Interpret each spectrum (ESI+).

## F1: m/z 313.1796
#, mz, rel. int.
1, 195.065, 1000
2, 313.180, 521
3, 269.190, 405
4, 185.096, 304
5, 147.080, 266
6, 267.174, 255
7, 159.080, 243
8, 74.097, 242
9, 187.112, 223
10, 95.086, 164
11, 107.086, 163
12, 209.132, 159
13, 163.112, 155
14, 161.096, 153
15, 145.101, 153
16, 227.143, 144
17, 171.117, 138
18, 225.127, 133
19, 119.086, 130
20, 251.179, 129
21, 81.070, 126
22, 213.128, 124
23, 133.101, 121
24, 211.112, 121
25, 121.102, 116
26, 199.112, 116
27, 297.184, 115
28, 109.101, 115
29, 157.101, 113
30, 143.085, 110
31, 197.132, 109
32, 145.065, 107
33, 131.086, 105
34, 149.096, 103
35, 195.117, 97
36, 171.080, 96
The ion is C20H25O3+. Estimated probability 1.00. It comes off at 5.4 min.
Assigned peaks: 81.070 = C6H9+; 95.086 = C7H11+; 107.086 = C8H11+; 109.101 = C8H13+; 119.086 = C9H11+; 143.085 = C11H11+; 145.065 = C10H9O+; 157.101 = C12H13+; 159.080 = C11H11O+; 161.096 = C11H13O+; 163.112 = C11H15O+; 171.080 = C12H11O+; 171.117 = C13H15+; 185.096 = C13H13O+; 187.112 = C13H15O+; 195.117 = C15H15+; 197.132 = C15H17+; 199.112 = C14H15O+; 209.132 = C16H17+; 211.112 = C15H15O+; 213.128 = C15H17O+; 225.127 = C16H17O+ loss of C4H8O2; 227.143 = C16H19O+ loss of C4H6O2; 251.179 = C19H23+ loss of CH2O3; 267.174 = C19H23O+ loss of CH2O2; 269.190 = C19H25O+ loss of CO2; 313.180 = precursor

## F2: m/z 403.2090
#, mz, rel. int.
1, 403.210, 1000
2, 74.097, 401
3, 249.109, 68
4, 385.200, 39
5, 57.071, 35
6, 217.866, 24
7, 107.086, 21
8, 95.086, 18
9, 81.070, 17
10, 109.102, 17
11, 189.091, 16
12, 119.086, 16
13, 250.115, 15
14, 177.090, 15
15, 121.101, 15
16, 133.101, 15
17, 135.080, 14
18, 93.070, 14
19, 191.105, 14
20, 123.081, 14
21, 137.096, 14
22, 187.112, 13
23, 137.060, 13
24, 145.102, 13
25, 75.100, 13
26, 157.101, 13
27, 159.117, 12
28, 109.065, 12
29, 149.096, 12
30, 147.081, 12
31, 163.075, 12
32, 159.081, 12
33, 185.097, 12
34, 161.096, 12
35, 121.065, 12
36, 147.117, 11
Ion C21H32NaO6+, likely [M+Na]+ of C21H32O6; structure open. It comes off at 5.5 min.

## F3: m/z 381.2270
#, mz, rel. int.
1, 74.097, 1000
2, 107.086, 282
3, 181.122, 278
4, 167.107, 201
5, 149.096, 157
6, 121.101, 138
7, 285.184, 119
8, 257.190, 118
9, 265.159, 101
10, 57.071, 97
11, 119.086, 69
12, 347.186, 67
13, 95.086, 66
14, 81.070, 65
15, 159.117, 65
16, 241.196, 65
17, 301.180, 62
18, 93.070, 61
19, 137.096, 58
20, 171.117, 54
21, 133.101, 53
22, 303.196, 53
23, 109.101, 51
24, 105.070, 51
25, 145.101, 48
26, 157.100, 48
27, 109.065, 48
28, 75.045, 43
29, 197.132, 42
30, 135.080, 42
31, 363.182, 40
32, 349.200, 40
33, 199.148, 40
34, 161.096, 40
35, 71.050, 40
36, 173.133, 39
The ion is C21H33O6+. This ion alone may not settle the call. Estimated probability 0.98. It comes off at 5.5 min.
Assigned peaks: 57.071 = C4H9+; 75.045 = C3H7O2+; 81.070 = C6H9+; 93.070 = C7H9+; 95.086 = C7H11+; 105.070 = C8H9+; 107.086 = C8H11+; 109.065 = C7H9O+; 109.101 = C8H13+; 119.086 = C9H11+; 135.080 = C9H11O+; 137.096 = C9H13O+; 157.100 = C12H13+; 167.107 = C10H15O2+; 171.117 = C13H15+; 181.122 = C11H17O2+; 197.132 = C15H17+; 199.148 = C15H19+; 241.196 = C18H25+; 257.190 = C18H25O+; 265.159 = C19H21O+; 301.180 = C19H25O3+ loss of C2H8O3; 303.196 = C19H27O3+ loss of C2H6O3; 347.186 = C20H27O5+ loss of CH6O

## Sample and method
Source given for the study: environmental samples
Mass spectrometer: Q Exactive HF
Preparation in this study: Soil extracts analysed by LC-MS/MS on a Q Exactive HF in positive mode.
Setting: forest
Material: forest soil
Method: positive mode LC-MS/MS, Q Exactive HF
Title: Tuebingen Forest Soil Meta-Metabolome
Repository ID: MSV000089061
